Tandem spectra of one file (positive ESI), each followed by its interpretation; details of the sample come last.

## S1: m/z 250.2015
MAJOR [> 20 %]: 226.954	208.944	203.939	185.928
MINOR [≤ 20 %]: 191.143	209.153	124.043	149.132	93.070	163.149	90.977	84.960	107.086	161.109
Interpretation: Likely inorganic or metal-containing ion. Estimated probability 0.80. Retention 5.2 min.

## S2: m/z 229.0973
MAJOR [> 20 %]: 229.097 [C13H13N2O2+ (precursor)]	197.071 [C12H9N2O+ (loss of CH4O)]	170.084 [C11H10N2+•]	214.074 [C12H10N2O2+•]
MINOR [≤ 20 %]: 169.076 [C11H9N2+ (loss of C2H4O2)]	163.940	164.942	182.953	181.951	188.071	187.959	171.087	128.951	105.935
Interpretation: C13H13N2O2+; most likely C13H12N2O2 as [M+H]+. No structure assigned. Estimated probability 0.86. Retention 6.2 min.

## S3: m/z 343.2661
MAJOR [> 20 %]: 95.016 [C2H7O2S+]	325.256 [C20H37OS+ (loss of H2O)]	77.006 [C2H5OS+]	95.086 [C7H11+]	81.070 [C6H9+]
MINOR [≤ 20 %]: 343.266 [C20H39O2S+ (precursor)]	109.101 [C8H13+]	83.086 [C6H11+]	306.847	306.817	118.032	306.786	307.246 [C20H35S+ (loss of 2 H2O)]	123.117 [C9H15+]
Interpretation: C20H39O2S+; most likely C20H38O2S as [M+H]+. No structure assigned. Estimated probability 0.75. Retention 6.4 min.
Chance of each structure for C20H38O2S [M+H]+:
  CCCCCC=CCC=CCCCCCCCCS(=O)CCO (in silico): 0.18
  other: 0.82

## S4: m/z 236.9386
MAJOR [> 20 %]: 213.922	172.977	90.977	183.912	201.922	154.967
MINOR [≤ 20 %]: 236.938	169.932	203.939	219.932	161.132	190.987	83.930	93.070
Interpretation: Likely inorganic or metal-containing ion. Estimated probability 0.80. Retention 5.2 min.

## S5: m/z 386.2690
MAJOR [> 20 %]: 368.258 [C24H34NO2+ (loss of H2O)]
MINOR [≤ 20 %]: 95.086 [C7H11+]	85.065 [C5H9O+]	153.079 [C8H11NO2+•]	193.110 [C11H15NO2+•]	194.118 [C11H16NO2+]	302.211 [C19H28NO2+ (loss of C5H8O)]	386.267 [C24H36NO3+ (precursor)]	138.055 [C7H8NO2+]	306.818	274.180 [C17H24NO2+]	119.086 [C9H11+]	90.977	192.102 [C11H14NO2+]
Interpretation: [M+H]+ of C24H35NO3; a weak lead is CC=C(C)C(O)C(C)C=C(C)C=CCC(C)=CCc1[nH]c(OC)cc(=O)c1C or something close to it. Likely class: Prenol lipids. Estimated probability 0.51. Retention 5.7 min.
Chance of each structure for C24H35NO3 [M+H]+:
  CC=C(C)C(O)C(C)C=C(C)C=CCC(C)=CCc1[nH]c(OC)cc(=O)c1C: 0.33
  CC=C(C)C(O)C(C)C=C(C)C=CCC(C)=CCc1ccc(OC)c(OC)n1: 0.05
  CC=CC(OC)C(C)C=C(C)C=CCC(C)=CCc1[nH]c(OC)cc(=O)c1C: 0.04
  other: 0.58

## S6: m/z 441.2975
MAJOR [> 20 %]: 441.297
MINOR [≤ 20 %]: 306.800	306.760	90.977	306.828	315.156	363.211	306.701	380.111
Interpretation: Best ion formula, uncertain: C26H42NaO4+. This scan alone may not settle the call. Retention 5.8 min.

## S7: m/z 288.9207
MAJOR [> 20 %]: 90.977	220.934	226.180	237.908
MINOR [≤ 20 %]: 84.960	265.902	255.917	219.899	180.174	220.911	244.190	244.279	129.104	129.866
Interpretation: Likely inorganic or metal-containing ion. Estimated probability 0.80. Retention 5.3 min.

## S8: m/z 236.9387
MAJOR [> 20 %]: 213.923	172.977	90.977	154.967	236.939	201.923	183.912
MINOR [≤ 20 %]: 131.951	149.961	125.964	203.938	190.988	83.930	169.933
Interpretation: Likely inorganic or metal-containing ion. Estimated probability 0.80. Retention 5.6 min.

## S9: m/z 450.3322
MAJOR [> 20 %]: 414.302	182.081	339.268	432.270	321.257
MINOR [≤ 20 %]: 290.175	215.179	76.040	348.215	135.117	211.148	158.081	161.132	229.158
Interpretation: Fragments with one fitting formula: 161.132 C12H17+, 135.117 C10H15+, 76.040 C2H6NO2+. Formula: undetermined. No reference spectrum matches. Retention 6.2 min.

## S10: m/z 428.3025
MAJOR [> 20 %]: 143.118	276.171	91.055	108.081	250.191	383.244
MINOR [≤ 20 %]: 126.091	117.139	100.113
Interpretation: Precursor loses C2H7N to 383.244. Fragments with one fitting formula: 108.081 C7H10N+, 91.055 C7H7+. Commonly read as 91.055 (benzyl or tropylium), though other structures fit. Formula: undetermined. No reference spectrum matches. Retention 5.7 min.

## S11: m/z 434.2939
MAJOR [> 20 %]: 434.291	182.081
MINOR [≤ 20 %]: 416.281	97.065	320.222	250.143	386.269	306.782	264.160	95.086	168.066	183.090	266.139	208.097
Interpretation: Fragments with one fitting formula: 168.066 C8H10NO3+, 97.065 C6H9O+, 95.086 C7H11+. Formula: undetermined. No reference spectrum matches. Retention 6.3 min.

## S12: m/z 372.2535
MAJOR [> 20 %]: 277.195 [C21H25+ (loss of C2H9NO3)]	209.133 [C16H17+]	221.133	107.086 [C8H11+]	197.133 [C15H17+]	195.117 [C15H15+]	223.149 [C17H19+]	183.116 [C14H15+]	171.117 [C13H15+]	235.148	157.101 [C12H13+]	207.117	119.086 [C9H11+]	169.101 [C13H13+]
Interpretation: [M+H]+ of C23H33NO3; a weak lead is CC(=O)NCC(O)CCCC=C(C)C=C(C)c1ccc(C)cc1C=CCO or something close to it. Estimated probability 0.50. Retention 6.0 min.
Chance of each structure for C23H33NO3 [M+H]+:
  CC(=O)NCC(O)CCCC=C(C)C=C(C)c1ccc(C)cc1C=CCO: 0.14
  other: 0.86

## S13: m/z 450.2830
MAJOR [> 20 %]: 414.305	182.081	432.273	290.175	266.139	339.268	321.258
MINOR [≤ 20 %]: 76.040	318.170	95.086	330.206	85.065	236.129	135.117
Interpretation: Precursor loses H2O to 432.273. Fragments with one fitting formula: 135.117 C10H15+, 95.086 C7H11+, 85.065 C5H9O+, 76.040 C2H6NO2+. Formula: undetermined. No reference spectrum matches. Retention 6.1 min.

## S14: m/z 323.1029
MAJOR [> 20 %]: 263.081 [C16H11N2O2+ (loss of C2H4O2)]	309.087 [C17H13N2O4+ (loss of CH2)]	281.092 [C16H13N2O3+ (loss of C2H2O)]	323.103 [C18H15N2O4+ (precursor)]
MINOR [≤ 20 %]: 90.977	206.084	306.787	306.822	306.745
Interpretation: [M+H]+ of C18H14N2O4; best candidate, uncertain: COC(=O)c1cc2c([nH]c3ccccc32)c(-c2ccc(CO)o2)n1. Estimated probability 0.63. Retention 5.8 min.
Chance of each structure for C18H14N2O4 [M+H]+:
  COC(=O)c1cc2c([nH]c3ccccc32)c(-c2ccc(CO)o2)n1: 0.63
  other: 0.37

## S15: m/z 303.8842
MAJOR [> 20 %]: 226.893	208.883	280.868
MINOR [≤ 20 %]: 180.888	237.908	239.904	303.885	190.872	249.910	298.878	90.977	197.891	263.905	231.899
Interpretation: Likely inorganic or metal-containing ion. Estimated probability 0.80. Retention 5.0 min.

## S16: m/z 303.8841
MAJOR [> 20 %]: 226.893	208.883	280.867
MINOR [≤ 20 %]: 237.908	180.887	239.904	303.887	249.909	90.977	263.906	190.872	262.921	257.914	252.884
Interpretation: Likely inorganic or metal-containing ion. Estimated probability 0.80. Retention 5.9 min.

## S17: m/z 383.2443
MAJOR [> 20 %]: 143.118 [C7H15N2O+]	276.170 [C15H22N3O2+ from *C(=O)NCCCCCCNC(=O)NCc1ccccc1]	91.055 [C7H7+ benzyl/tropylium]	108.081 [C7H10N+ from *NCc1ccccc1]
MINOR [≤ 20 %]: 250.191 [C14H24N3O+ from *NCCCCCCNC(=O)NCc1ccccc1]	126.091 [C7H12NO+]	383.244 [C22H31N4O2+ (precursor)]	100.112	117.139	83.086	98.097
Interpretation: [M+H]+ of C22H30N4O2, probably 1-benzyl-3-[6-(benzylcarbamoylamino)hexyl]urea, O=C(NCCCCCCNC(=O)NCc1ccccc1)NCc1ccccc1. Likely class: Benzene and substituted derivatives. Estimated probability 0.74. Retention 5.7 min.
Chance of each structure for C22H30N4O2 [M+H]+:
  1-benzyl-3-[6-(benzylcarbamoylamino)hexyl]urea, O=C(NCCCCCCNC(=O)NCc1ccccc1)NCc1ccccc1: 0.74
  other: 0.26

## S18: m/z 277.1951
MAJOR [> 20 %]: 277.195 [C21H25+ (precursor)]	221.133 [C17H17+ (loss of C4H8)]	235.148 [C18H19+ (loss of C3H6)]
MINOR [≤ 20 %]: 90.977	133.029	207.116	233.132 [C18H17+ (loss of C3H8)]	230.956	195.117 [C15H15+ (loss of C6H10)]	212.947	262.172 [C20H22+•]	253.881	209.131	247.149 [C19H19+ (loss of C2H6)]
Interpretation: The ion is C21H25+. This scan alone may not settle the call. Estimated probability 0.98. Retention 6.1 min.

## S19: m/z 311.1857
MAJOR [> 20 %]: 209.117 [C12H17O3+]	237.112 [C13H17O4+ (loss of C4H10O)]
MINOR [≤ 20 %]: 255.123 [C13H19O5+ (loss of C4H8)]	311.185 [C17H27O5+ (precursor)]	153.055 [C8H9O3+]	293.176 [C17H25O4+ (loss of H2O)]	306.774	181.050 [C9H9O4+]	191.107 [C12H15O2+]	111.044	181.123	90.977	80.949
Interpretation: C17H27O5+; most likely C17H26O5 as [M+H]+. No structure assigned. Estimated probability 0.83. Retention 6.2 min.

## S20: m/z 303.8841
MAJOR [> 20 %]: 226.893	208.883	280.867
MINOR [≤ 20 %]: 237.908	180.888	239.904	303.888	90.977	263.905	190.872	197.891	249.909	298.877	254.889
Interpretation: Likely inorganic or metal-containing ion. Estimated probability 0.80. Retention 5.5 min.

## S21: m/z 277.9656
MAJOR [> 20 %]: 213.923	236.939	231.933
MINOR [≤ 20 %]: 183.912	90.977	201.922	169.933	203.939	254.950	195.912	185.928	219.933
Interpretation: Likely inorganic or metal-containing ion. Estimated probability 0.80. Retention 5.3 min.

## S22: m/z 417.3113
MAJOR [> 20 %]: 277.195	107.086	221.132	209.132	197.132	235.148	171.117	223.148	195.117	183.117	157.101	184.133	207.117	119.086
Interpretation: Formula candidates: C25H41N2O3+, score 0.67. The first would be C25H40N2O3 as [M+H]+. If C25H41N2O3+: fragments: 223.148 C17H19+, 221.132 C17H17+, 209.132 C16H17+, 207.117 C16H15+, 197.132 C15H17+, 195.117 C15H15+, 184.133 C10H18NO2+, 183.117 C14H15+, 171.117 C13H15+, 157.101 C12H13+, 119.086 C9H11+, 107.086 C8H11+. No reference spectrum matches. Retention 6.1 min.

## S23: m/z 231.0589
MAJOR [> 20 %]: 144.044 [C9H6NO+ (loss of C3H5NS)]
MINOR [≤ 20 %]: 88.022 [C3H6NS+]	231.059 [C12H11N2OS+ (precursor)]
Interpretation: [M+H]+ of C12H10N2OS; best candidate, uncertain: 3-(4,5-dihydro-1,3-thiazole-2-carbonyl)-1H-indole, O=C(C1=NCCS1)c1c[nH]c2ccccc12. Likely class: Indoles and derivatives. Estimated probability 0.56. Retention 5.6 min.
Chance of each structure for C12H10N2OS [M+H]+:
  3-(4,5-dihydro-1,3-thiazole-2-carbonyl)-1H-indole, O=C(C1=NCCS1)c1c[nH]c2ccccc12: 0.56
  other: 0.44

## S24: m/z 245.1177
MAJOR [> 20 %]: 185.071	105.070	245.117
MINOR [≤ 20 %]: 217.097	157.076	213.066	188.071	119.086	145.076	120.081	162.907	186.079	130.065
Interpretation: Fragments with one fitting formula: 105.070 C8H9+. Formula: undetermined. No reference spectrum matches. Retention 6.2 min.

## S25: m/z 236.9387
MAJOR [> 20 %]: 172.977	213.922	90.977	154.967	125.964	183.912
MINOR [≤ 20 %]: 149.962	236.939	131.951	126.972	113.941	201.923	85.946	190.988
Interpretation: Likely inorganic or metal-containing ion. Estimated probability 0.80. Retention 6.0 min.

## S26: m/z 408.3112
MAJOR [> 20 %]: 355.263 [C24H35O2+ (loss of 2 H2O + NH3)]	337.253 [C24H33O+ (loss of H9NO3)]	373.274 [C24H37O3+ (loss of H2O + NH3)]
MINOR [≤ 20 %]: 408.312 [C24H42NO4+ (precursor)]	319.242 [C24H31+ (loss of H11NO4)]	213.164 [C16H21+]	159.117 [C12H15+]	285.221	227.180	241.195	267.212	199.148	133.101	147.117
Interpretation: Likely 7alpha-hydroxy-3-oxo-5beta-cholan-24-oate, CC(CCC(=O)O)C1CCC2C3C(O)CC4CC(=O)CCC4(C)C3CCC12C or a close isomer (C24H38O4, [M+NH4]+). Likely class: Steroids and steroid derivatives. Estimated probability 0.82. Retention 6.5 min.
Chance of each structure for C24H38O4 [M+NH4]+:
  12alpha-hydroxy-3-oxo-5beta-cholan-24-oate, CC(CCC(=O)O)C1CCC2C3CCC4CC(=O)CCC4(C)C3CC(O)C12C: 0.28
  7alpha-hydroxy-3-oxo-5beta-cholan-24-oate, CC(CCC(=O)O)C1CCC2C3C(O)CC4CC(=O)CCC4(C)C3CCC12C: 0.21
  CC(CCC(=O)O)C1CCC2C3CC(=O)C4CC(O)CCC4(C)C3CCC12C: 0.03
  other: 0.48

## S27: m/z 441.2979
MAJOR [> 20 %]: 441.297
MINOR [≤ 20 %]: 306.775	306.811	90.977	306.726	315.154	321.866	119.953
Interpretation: Best ion formula, uncertain: C26H42NaO4+. This scan alone may not settle the call. Retention 6.3 min.

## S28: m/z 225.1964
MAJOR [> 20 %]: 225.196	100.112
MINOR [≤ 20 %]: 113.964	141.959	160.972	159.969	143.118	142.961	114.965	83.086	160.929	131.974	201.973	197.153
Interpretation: [M+H]+ of C13H24N2O; best candidate, uncertain: Dicyclohexylurea, O=C(NC1CCCCC1)NC1CCCCC1. Retention 6.0 min.

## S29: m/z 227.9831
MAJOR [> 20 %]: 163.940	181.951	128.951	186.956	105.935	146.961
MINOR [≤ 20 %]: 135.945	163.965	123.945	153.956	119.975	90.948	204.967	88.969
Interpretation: Likely inorganic or metal-containing ion. Estimated probability 0.80. Retention 5.6 min.

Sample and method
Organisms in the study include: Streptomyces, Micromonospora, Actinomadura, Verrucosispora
MS platform: Q Exactive
Study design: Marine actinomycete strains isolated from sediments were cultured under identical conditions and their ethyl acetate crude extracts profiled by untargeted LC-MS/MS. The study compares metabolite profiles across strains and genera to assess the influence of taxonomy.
Medium: medium A1
Material: bacterial culture crude extract
Strain: PTE-057
Method: Q Exactive, C18, positive mode
Extract: ethyl acetate
Time: 7 days
Title: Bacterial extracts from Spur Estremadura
